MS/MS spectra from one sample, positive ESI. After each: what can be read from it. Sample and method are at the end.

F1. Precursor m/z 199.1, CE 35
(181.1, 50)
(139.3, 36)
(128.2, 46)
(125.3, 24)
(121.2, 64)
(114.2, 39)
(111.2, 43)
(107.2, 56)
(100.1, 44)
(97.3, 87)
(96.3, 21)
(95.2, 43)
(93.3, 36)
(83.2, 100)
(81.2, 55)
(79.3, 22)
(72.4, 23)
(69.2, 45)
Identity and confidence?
Ion formula probably C9H15N2O3+. This spectrum alone may not be enough to confirm it. It comes off at 934 s.

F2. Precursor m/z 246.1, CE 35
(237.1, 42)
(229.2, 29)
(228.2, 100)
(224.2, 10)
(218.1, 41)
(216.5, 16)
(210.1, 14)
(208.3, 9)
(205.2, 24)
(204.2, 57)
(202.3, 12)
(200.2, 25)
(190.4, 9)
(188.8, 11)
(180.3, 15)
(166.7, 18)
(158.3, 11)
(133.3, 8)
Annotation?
Ion formula probably C13H16N3O2+. This spectrum alone may not be enough to confirm it. It comes off at 1022 s.

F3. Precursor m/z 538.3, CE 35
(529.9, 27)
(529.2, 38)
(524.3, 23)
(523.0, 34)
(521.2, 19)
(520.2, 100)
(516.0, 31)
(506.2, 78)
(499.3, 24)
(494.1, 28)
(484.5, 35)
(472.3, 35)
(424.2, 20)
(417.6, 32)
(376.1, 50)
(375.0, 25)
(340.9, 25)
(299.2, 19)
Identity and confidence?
Ion formula probably C25H40N5O8+. This spectrum alone may not be enough to confirm it. It comes off at 1189 s.

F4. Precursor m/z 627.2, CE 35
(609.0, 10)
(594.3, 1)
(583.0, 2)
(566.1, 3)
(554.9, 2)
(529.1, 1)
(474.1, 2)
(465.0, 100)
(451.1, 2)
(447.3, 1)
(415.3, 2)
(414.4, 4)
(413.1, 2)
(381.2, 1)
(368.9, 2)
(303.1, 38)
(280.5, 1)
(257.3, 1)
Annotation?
Ion formula probably C27H31O17+. This spectrum alone may not be enough to confirm it. It comes off at 1031 s.

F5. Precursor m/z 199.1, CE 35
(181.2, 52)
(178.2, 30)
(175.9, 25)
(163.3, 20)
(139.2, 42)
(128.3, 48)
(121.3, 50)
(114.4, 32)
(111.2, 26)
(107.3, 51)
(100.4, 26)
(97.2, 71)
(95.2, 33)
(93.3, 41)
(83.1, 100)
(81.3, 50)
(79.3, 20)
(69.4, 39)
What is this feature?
Ion formula probably C9H15N2O3+. This spectrum alone may not be enough to confirm it. It comes off at 924 s.

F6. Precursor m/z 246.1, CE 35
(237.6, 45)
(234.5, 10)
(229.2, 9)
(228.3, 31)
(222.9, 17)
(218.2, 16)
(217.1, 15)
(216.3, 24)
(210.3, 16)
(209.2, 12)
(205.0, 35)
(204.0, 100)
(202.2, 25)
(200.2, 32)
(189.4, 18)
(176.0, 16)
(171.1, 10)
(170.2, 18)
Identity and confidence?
Ion formula probably C13H16N3O2+. This spectrum alone may not be enough to confirm it. It comes off at 1017 s.

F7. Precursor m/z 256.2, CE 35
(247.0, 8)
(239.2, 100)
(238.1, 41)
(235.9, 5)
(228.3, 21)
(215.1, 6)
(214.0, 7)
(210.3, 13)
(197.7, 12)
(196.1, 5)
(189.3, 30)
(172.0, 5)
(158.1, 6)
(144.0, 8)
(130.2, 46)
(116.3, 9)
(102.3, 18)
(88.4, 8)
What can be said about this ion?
Ion formula probably C10H26NO6+. This spectrum alone may not be enough to confirm it. It comes off at 950 s.

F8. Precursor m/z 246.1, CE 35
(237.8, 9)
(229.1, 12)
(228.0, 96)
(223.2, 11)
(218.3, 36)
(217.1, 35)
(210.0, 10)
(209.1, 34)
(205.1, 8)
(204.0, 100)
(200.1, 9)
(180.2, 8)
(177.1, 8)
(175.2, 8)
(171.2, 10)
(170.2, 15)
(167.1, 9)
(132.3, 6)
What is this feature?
Ion formula probably C13H16N3O2+. This spectrum alone may not be enough to confirm it. It comes off at 1016 s.

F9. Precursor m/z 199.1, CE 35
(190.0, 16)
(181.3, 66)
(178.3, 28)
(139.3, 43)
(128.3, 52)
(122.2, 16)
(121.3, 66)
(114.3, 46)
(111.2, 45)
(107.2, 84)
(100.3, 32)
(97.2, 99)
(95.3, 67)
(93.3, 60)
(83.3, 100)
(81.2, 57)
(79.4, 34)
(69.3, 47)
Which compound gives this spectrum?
Ion formula probably C9H15N2O3+. This spectrum alone may not be enough to confirm it. It comes off at 932 s.

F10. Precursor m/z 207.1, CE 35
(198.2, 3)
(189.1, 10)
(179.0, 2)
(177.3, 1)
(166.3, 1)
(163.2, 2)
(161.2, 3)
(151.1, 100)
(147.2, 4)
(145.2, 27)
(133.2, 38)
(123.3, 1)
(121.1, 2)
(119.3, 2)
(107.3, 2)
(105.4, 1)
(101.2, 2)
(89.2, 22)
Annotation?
Ion formula probably C11H15N2O2+. This spectrum alone may not be enough to confirm it. It comes off at 881 s.

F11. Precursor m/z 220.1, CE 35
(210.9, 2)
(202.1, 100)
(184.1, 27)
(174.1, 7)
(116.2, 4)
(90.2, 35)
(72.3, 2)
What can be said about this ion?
Ion formula probably C9H18NO5+. This spectrum alone may not be enough to confirm it. It comes off at 906 s.

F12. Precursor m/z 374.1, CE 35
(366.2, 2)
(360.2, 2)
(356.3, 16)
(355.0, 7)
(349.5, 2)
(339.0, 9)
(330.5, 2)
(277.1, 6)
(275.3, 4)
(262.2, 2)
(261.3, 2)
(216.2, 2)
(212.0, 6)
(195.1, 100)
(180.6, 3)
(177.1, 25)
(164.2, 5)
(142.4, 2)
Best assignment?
Ion formula probably C16H24NO9+. This spectrum alone may not be enough to confirm it. It comes off at 1181 s.

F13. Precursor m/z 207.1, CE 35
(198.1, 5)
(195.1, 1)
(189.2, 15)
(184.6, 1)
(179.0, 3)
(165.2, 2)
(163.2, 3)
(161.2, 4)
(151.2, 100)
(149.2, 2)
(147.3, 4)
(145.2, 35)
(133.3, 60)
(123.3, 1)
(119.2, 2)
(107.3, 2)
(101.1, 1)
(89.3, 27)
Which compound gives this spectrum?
Ion formula probably C11H15N2O2+. This spectrum alone may not be enough to confirm it. It comes off at 879 s.

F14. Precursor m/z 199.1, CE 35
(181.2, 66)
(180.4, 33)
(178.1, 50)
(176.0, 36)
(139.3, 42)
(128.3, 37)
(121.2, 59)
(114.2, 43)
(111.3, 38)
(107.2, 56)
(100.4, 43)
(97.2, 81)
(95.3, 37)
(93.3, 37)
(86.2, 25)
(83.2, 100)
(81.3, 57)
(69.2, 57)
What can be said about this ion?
Ion formula probably C9H15N2O3+. This spectrum alone may not be enough to confirm it. It comes off at 928 s.

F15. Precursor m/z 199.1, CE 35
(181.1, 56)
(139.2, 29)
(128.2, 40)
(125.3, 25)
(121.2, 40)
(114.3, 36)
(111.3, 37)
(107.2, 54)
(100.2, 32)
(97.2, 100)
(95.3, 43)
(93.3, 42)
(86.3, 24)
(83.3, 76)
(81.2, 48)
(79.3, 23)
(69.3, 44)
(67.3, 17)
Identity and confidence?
Ion formula probably C9H15N2O3+. This spectrum alone may not be enough to confirm it. It comes off at 936 s.

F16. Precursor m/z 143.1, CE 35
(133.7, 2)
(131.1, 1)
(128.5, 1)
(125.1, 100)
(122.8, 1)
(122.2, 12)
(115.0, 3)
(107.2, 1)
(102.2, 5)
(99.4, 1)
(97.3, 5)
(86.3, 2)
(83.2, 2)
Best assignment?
Ion formula probably C7H15N2O+. This spectrum alone may not be enough to confirm it. It comes off at 919 s.

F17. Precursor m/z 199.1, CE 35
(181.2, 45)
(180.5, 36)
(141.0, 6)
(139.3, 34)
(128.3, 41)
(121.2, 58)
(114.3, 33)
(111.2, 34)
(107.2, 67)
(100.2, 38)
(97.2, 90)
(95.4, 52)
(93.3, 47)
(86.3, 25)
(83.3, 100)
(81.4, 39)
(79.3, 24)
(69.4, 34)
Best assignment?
Ion formula probably C9H15N2O3+. This spectrum alone may not be enough to confirm it. It comes off at 938 s.

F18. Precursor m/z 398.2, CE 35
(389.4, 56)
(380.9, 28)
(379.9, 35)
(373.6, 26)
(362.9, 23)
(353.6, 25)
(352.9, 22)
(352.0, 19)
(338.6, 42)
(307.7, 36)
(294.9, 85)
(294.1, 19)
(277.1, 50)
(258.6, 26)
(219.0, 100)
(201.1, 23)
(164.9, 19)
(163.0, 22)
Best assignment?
Ion formula probably C16H32NO10+. This spectrum alone may not be enough to confirm it. It comes off at 1073 s.

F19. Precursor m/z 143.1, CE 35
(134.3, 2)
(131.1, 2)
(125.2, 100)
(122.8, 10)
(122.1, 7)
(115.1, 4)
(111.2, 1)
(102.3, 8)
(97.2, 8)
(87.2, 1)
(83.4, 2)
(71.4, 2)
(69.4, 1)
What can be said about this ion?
Ion formula probably C7H15N2O+. This spectrum alone may not be enough to confirm it. It comes off at 884 s.

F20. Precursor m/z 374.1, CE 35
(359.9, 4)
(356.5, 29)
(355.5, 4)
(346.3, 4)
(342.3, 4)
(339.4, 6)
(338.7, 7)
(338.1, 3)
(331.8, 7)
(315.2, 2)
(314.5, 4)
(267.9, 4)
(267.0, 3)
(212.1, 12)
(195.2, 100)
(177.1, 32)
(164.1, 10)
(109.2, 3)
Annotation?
Ion formula probably C16H24NO9+. This spectrum alone may not be enough to confirm it. It comes off at 1170 s.

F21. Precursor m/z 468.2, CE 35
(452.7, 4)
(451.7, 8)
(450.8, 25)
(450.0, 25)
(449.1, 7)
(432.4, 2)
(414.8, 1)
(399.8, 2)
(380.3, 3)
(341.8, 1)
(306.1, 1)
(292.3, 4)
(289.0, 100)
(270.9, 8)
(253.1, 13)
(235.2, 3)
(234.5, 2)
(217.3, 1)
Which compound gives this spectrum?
Ion formula probably C20H38NO11+. This spectrum alone may not be enough to confirm it. It comes off at 1267 s.

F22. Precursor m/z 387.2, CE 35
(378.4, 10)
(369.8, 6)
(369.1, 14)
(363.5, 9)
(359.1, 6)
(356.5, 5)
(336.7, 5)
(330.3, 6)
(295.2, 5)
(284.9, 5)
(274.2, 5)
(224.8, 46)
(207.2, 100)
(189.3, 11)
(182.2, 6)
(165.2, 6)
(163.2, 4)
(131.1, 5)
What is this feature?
Ion formula probably C19H31O8+. This spectrum alone may not be enough to confirm it. It comes off at 1170 s.

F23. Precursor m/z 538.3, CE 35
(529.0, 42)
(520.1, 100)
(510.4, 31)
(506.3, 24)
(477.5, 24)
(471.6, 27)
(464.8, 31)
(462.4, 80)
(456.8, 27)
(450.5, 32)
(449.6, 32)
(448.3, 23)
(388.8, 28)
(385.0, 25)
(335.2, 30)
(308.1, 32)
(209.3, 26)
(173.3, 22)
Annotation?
Ion formula probably C24H44NO12+. This spectrum alone may not be enough to confirm it. It comes off at 1190 s.

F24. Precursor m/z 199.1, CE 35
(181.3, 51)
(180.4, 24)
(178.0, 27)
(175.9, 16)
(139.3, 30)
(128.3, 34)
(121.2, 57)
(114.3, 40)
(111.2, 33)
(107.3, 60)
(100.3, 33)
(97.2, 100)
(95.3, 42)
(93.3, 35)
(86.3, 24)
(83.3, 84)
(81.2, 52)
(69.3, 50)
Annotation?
Ion formula probably C9H15N2O3+. This spectrum alone may not be enough to confirm it. It comes off at 926 s.

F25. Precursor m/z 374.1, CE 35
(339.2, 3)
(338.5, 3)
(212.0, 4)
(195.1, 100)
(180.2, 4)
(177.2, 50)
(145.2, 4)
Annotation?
Ion formula probably C16H24NO9+. This spectrum alone may not be enough to confirm it. It comes off at 1129 s.

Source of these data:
Source given for the study: Spinacia oleracea
Mass spectrometer: LTQ-FT (Thermo Fisher Scientific)
This injection: tissue: leaf; cultivar: Nihon; organism: Spinacia oleracea
Dataset: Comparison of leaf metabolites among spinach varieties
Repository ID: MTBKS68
